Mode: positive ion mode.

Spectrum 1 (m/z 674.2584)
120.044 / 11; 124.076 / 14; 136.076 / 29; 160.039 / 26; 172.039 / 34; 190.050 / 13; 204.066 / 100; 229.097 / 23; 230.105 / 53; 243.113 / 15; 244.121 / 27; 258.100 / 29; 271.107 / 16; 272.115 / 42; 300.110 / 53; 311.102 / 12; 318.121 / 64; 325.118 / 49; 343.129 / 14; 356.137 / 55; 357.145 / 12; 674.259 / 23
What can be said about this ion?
Fragments with one fitting formula: 136.076 C8H10NO+, 124.076 C7H10NO+. Possible markers: 136.076 (tyrosine immonium). RT 541 s.

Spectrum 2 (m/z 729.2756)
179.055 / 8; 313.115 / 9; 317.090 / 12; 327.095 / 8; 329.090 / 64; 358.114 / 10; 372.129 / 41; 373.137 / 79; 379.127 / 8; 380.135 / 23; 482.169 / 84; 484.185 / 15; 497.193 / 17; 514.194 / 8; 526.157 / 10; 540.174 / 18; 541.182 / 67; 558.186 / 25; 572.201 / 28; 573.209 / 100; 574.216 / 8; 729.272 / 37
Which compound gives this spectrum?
C36H42N4NaO11+; most likely C36H42N4O11 as [M+Na]+. No structure assigned. This ion alone may not settle the call. RT 550 s.
Assigned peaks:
729.272: C36H42N4NaO11+ precursor
540.174: C28H27N3NaO7+
526.157: C27H25N3NaO7+
514.194: C27H29N3NaO6+
380.135: C18H22NO8+
379.127: C19H20N2NaO5+
373.137: C17H22N2NaO6+
372.129: C16H22NO9+
358.114: C15H20NO9+
329.090: C18H14N2NaO3+
317.090: C17H14N2NaO3+
179.055: C6H11O6+

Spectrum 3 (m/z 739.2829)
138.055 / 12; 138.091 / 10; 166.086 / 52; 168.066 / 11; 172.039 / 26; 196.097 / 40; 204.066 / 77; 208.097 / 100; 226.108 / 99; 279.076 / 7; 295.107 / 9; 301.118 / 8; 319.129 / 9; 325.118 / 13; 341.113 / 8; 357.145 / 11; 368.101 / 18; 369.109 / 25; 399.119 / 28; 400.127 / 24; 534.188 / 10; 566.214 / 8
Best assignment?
Fragments with one fitting formula: 168.066 C8H10NO3+, 138.091 C8H12NO+, 138.055 C7H8NO2+. RT 535 s.

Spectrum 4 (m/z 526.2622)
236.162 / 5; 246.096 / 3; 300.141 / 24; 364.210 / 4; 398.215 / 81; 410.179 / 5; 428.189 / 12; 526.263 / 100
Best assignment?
Tentative composition C24H41NNaO10+. This ion alone may not settle the call. RT 552 s.
Assigned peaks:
526.263: C24H41NNaO10+ precursor
428.189: C18H31NNaO9+ (C6H10O lost)
410.179: C18H29NNaO8+
398.215: C18H33NNaO7+
364.210: C18H31NNaO5+
300.141: C12H23NNaO6+
236.162: C12H23NNaO2+

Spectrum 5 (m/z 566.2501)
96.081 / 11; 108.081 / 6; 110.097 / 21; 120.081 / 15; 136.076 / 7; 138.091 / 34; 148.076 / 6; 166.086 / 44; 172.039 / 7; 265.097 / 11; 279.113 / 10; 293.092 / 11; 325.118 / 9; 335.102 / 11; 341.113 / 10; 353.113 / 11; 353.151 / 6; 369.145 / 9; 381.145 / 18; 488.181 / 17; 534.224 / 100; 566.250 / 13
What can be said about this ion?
Ranked ion formulas (unconfirmed): C30H36N3O8+ (100% of fragment height). Precursor loses CH4O to 534.224. Fragments with one fitting formula: 138.091 C8H12NO+, 136.076 C8H10NO+, 120.081 C8H10N+, 110.097 C7H12N+, 108.081 C7H10N+, 96.081 C6H10N+. RT 546 s.

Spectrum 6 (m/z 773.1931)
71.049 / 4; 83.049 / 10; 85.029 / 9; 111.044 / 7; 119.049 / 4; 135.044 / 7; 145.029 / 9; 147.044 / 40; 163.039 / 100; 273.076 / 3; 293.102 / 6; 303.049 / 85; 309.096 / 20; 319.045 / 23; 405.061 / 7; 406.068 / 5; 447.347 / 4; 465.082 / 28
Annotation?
[M+H]+ of C36H36O19; a weak lead is CC1OC(OCC2OC(Oc3c(-c4ccc(O)c(O)c4)oc4cc(O)cc(O)c4c3=O)C(O)C(O)C2O)C(OC(=O)C=Cc2ccc(O)c(O)c2)C(O)C1O or something close to it. Likely class: Flavonoids. RT 535 s.
Assigned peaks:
465.082: C24H17O10+
405.061: C22H13O8+
319.045: C15H11O8+
309.096: C15H17O7+
303.049: C15H11O7+
293.102: C15H17O6+
163.039: C9H7O3+
147.044: C9H7O2+
145.029: C9H5O2+
135.044: C8H7O2+
111.044: C6H7O2+
85.029: C4H5O2+
83.049: C5H7O+
71.049: C4H7O+

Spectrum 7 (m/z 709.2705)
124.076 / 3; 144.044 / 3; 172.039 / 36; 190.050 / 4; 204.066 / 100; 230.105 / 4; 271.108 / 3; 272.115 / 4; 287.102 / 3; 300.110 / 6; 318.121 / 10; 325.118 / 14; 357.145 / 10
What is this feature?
Tentative composition C35H41N4O12+. RT 540 s.
Assigned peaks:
357.145: C19H21N2O5+
325.118: C18H17N2O4+
204.066: C11H10NO3+
190.050: C10H8NO3+
172.039: C10H6NO2+
Possible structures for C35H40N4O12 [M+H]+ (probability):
COC(=O)C1C(=O)c2c([nH]c(Cc3[nH]c(C=O)c(C)c3CCO)c2C)C1c1[nH]c(CC2NC(=O)C(C(O)CO)=C2C(=O)O)c(C)c1CCC(=O)O (in silico) 12%
something else 88%

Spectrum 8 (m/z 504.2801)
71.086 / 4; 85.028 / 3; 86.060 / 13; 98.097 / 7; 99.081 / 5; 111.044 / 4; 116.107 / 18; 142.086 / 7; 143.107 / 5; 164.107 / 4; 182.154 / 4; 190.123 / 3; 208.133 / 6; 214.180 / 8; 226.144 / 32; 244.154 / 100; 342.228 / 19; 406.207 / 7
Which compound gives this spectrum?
Tentative composition C24H42NO10+. RT 548 s.
Assigned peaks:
406.207: C18H32NO9+ (C6H10O lost)
342.228: C18H32NO5+
244.154: C12H22NO4+
226.144: C12H20NO3+
214.180: C12H24NO2+
208.133: C12H18NO2+
143.107: C8H15O2+
142.086: C7H12NO2+
116.107: C6H14NO+
99.081: C6H11O+
98.097: C6H12N+
86.060: C4H8NO+
71.086: C5H11+

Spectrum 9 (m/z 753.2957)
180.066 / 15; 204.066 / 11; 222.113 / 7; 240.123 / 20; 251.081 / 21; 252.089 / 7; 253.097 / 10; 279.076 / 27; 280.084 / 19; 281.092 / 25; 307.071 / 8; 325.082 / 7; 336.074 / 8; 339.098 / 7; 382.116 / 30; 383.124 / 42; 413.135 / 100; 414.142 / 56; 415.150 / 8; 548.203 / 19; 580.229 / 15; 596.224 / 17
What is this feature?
Ranked ion formulas (unconfirmed): C30H50N4O16P+ (100% of fragment height). RT 544 s.

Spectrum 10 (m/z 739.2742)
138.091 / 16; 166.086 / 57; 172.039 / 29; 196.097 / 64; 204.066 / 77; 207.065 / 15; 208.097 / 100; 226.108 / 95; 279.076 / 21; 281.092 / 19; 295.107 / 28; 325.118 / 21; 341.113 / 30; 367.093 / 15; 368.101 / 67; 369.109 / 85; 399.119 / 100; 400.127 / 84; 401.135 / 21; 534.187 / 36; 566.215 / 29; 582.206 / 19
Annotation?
Fragments with one fitting formula: 138.091 C8H12NO+. RT 534 s.

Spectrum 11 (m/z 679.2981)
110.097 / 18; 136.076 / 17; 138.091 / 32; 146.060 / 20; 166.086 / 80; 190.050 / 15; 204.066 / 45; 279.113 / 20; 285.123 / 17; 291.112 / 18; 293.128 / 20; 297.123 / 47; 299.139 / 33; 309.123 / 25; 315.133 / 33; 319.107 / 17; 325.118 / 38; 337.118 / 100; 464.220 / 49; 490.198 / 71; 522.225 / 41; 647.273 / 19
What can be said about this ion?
[M+H]+ of C35H42N4O10; best candidate, uncertain: Hv-NCC-1, COC(=O)C1C(=O)c2c([nH]c(Cc3[nH]c(C=O)c(C)c3CCO)c2C)C1c1[nH]c(CC2NC(=O)C(C(O)CO)=C2C)c(C)c1CCC(=O)O. Likely class: Tetrapyrroles and derivatives. RT 541 s.
Assigned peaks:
647.273: C34H39N4O9+ (CH4O lost)
522.225: C28H32N3O7+
490.198: C27H28N3O6+
337.118: C19H17N2O4+
325.118: C18H17N2O4+
319.107: C19H15N2O3+
315.133: C17H19N2O4+
309.123: C18H17N2O3+
299.139: C17H19N2O3+
297.123: C17H17N2O3+
293.128: C18H17N2O2+
291.112: C18H15N2O2+
285.123: C16H17N2O3+
279.113: C17H15N2O2+
204.066: C11H10NO3+
190.050: C10H8NO3+
166.086: C9H12NO2+
146.060: C9H8NO+
138.091: C8H12NO+
136.076: C8H10NO+
110.097: C7H12N+
Possible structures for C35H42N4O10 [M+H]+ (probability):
Hv-NCC-1, COC(=O)C1C(=O)c2c([nH]c(Cc3[nH]c(C=O)c(C)c3CCO)c2C)C1c1[nH]c(CC2NC(=O)C(C(O)CO)=C2C)c(C)c1CCC(=O)O 58%
something else 42%

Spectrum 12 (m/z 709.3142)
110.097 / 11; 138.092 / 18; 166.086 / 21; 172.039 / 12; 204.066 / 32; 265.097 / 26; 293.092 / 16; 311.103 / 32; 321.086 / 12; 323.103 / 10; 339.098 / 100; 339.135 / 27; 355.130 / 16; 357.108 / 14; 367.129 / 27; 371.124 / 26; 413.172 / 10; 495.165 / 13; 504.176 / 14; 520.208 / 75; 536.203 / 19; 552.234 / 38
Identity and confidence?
Fragments with one fitting formula: 138.092 C8H12NO+, 110.097 C7H12N+. RT 537 s.

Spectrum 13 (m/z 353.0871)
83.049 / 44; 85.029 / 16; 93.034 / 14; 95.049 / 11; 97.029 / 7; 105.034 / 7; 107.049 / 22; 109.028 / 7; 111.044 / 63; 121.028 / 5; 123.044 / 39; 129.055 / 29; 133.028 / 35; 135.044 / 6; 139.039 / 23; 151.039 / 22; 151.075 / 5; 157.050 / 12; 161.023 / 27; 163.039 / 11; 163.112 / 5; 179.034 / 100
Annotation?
C16H17O9+; most likely C16H16O9 as [M+H]+. No structure assigned. RT 539 s.
Assigned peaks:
179.034: C9H7O4+
163.039: C9H7O3+
161.023: C9H5O3+
157.050: C7H9O4+
151.075: C9H11O2+
151.039: C8H7O3+
139.039: C7H7O3+
135.044: C8H7O2+
133.028: C8H5O2+
129.055: C6H9O3+
123.044: C7H7O2+
121.028: C7H5O2+
111.044: C6H7O2+
109.028: C6H5O2+
107.049: C7H7O+
105.034: C7H5O+
97.029: C5H5O2+
95.049: C6H7O+
93.034: C6H5O+
85.029: C4H5O2+
83.049: C5H7O+
Possible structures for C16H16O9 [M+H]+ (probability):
Chlorogenoquinone (Not validated), O=C(C=CC1=CC(=O)C(=O)C=C1)OC1CC(O)(C(=O)O)CC(O)C1O 29%
something else 71%

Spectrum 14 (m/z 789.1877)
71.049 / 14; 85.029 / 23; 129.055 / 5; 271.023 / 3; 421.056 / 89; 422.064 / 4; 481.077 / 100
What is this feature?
Tentative composition C36H37O20+. RT 531 s.
Assigned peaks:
481.077: C24H17O11+
421.056: C22H13O9+
129.055: C6H9O3+
85.029: C4H5O2+
71.049: C4H7O+

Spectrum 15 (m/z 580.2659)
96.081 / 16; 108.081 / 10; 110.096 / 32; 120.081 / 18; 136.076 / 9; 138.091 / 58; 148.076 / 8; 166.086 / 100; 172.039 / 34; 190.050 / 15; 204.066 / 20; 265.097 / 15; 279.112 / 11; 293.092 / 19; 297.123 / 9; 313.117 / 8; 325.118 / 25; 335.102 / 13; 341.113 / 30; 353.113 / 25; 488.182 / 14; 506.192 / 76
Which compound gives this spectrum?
Tentative composition C31H38N3O8+. RT 552 s.
Assigned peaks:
506.192: C27H28N3O7+ (C4H10O lost)
488.182: C29H28O7+•
353.113: C19H17N2O5+
341.113: C18H17N2O5+
335.102: C19H15N2O4+
325.118: C18H17N2O4+
313.117: C17H17N2O4+
297.123: C17H17N2O3+
293.092: C17H13N2O3+
279.112: C17H15N2O2+
265.097: C16H13N2O2+
204.066: C11H10NO3+
190.050: C10H8NO3+
172.039: C10H6NO2+
166.086: C9H12NO2+
148.076: C9H10NO+
138.091: C8H12NO+
136.076: C8H10NO+
120.081: C8H10N+
110.096: C7H12N+
108.081: C7H10N+
96.081: C6H10N+

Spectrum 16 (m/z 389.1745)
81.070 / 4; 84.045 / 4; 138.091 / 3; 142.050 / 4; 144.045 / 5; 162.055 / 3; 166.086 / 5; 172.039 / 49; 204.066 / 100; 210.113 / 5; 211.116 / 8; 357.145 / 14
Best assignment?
Ranked ion formulas (unconfirmed): C17H29N2O6S+ (87% of fragment height). RT 554 s.

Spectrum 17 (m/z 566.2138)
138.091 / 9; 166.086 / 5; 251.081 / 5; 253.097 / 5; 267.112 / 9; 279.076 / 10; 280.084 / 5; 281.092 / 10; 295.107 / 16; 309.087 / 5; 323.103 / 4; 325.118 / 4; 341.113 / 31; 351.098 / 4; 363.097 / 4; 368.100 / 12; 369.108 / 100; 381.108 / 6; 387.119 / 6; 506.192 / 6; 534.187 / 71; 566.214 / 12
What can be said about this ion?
Precursor loses CH4O to 534.187. Fragments with one fitting formula: 138.091 C8H12NO+. RT 532 s.

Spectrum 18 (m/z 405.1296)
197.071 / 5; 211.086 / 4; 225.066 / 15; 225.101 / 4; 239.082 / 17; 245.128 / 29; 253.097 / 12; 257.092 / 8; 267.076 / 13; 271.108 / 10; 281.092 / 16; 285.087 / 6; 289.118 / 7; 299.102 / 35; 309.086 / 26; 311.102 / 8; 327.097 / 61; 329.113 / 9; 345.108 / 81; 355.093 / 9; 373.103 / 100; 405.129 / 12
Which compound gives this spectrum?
C19H21N2O8+; most likely C19H20N2O8 as [M+H]+. No structure assigned. RT 550 s.
Assigned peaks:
405.129: C19H21N2O8+ precursor
373.103: C18H17N2O7+ (CH4O lost)
355.093: C18H15N2O6+ (CH6O2 lost)
345.108: C17H17N2O6+ (C2H4O2 lost)
329.113: C17H17N2O5+ (C2H4O3 lost)
327.097: C17H15N2O5+ (C2H6O3 lost)
311.102: C17H15N2O4+ (C2H6O4 lost)
309.086: C17H13N2O4+ (C2H8O4 lost)
299.102: C16H15N2O4+
289.118: C15H17N2O4+
285.087: C15H13N2O4+
281.092: C16H13N2O3+
271.108: C15H15N2O3+
267.076: C15H11N2O3+
257.092: C14H13N2O3+
253.097: C15H13N2O2+
245.128: C14H17N2O2+
239.082: C14H11N2O2+
225.101: C14H13N2O+
225.066: C13H9N2O2+
211.086: C13H11N2O+
197.071: C12H9N2O+

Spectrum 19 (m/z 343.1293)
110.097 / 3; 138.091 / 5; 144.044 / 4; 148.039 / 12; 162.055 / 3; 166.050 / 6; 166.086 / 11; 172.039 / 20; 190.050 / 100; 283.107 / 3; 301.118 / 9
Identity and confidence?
Tentative composition C18H19N2O5+. RT 537 s.
Assigned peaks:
301.118: C16H17N2O4+ (C2H2O lost)
190.050: C10H8NO3+
172.039: C10H6NO2+
166.086: C9H12NO2+
166.050: C8H8NO3+
148.039: C8H6NO2+
138.091: C8H12NO+

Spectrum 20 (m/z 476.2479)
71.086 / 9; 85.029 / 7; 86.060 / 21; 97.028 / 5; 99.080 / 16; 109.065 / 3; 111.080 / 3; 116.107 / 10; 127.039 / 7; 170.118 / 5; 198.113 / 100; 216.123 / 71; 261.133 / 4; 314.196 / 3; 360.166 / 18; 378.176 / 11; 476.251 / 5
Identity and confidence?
Tentative composition C22H38NO10+. RT 540 s.
Assigned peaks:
476.251: C22H38NO10+ precursor
378.176: C16H28NO9+ (C6H10O lost)
360.166: C16H26NO8+
216.123: C10H18NO4+
198.113: C10H16NO3+
170.118: C9H16NO2+
127.039: C6H7O3+
116.107: C6H14NO+
99.080: C6H11O+
97.028: C5H5O2+
86.060: C4H8NO+
85.029: C4H5O2+
71.086: C5H11+

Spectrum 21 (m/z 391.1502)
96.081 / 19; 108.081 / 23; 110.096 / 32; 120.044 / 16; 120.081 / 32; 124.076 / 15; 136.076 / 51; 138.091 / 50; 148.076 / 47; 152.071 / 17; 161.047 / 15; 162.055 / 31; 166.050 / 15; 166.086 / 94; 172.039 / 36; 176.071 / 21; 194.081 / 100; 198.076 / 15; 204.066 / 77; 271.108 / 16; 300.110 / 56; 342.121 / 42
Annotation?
Ranked ion formulas (unconfirmed): C19H23N2O7+ (100% of fragment height). Top candidate: [M+H]+ of C19H22N2O7. If C19H23N2O7+: main product ions: 271.108 C15H15N2O3+, 204.066 C11H10NO3+, 198.076 C9H12NO4+, 194.081 C10H12NO3+, 176.071 C10H10NO2+, 172.039 C10H6NO2+, 166.086 C9H12NO2+, 166.050 C8H8NO3+, 162.055 C9H8NO2+, 152.071 C8H10NO2+, 148.076 C9H10NO+, 138.091 C8H12NO+, 136.076 C8H10NO+, 124.076 C7H10NO+, 120.081 C8H10N+, 120.044 C7H6NO+, 110.096 C7H12N+, 108.081 C7H10N+, 96.081 C6H10N+. RT 542 s.

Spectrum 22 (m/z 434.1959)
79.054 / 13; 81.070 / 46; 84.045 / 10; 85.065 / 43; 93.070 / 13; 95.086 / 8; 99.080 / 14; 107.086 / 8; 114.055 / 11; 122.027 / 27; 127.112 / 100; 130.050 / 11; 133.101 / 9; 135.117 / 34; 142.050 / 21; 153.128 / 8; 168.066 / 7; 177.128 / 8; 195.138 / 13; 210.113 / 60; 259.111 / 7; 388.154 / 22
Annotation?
Tentative composition C21H33NNaO5S+. This ion alone may not settle the call. RT 553 s.
Assigned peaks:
388.154: C19H27NNaO4S+ (C2H6O lost)
210.113: C11H16NO3+
195.138: C12H19O2+
177.128: C12H17O+
168.066: C8H10NO3+
153.128: C10H17O+
142.050: C6H8NO3+
135.117: C10H15+
133.101: C10H13+
130.050: C5H8NO3+
127.112: C8H15O+
122.027: C3H8NO2S+
114.055: C5H8NO2+
107.086: C8H11+
99.080: C6H11O+
95.086: C7H11+
93.070: C7H9+
85.065: C5H9O+
84.045: C4H6NO+
81.070: C6H9+
79.054: C6H7+

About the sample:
Sample origin: Solanum lycopersicum
Acquired on: Q Exactive
Time: 3 days post planting
Method: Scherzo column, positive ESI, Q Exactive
Extract: methanol-water (1:1)
Material: Seedling
Title: Tomato Endophyte Positive Mode
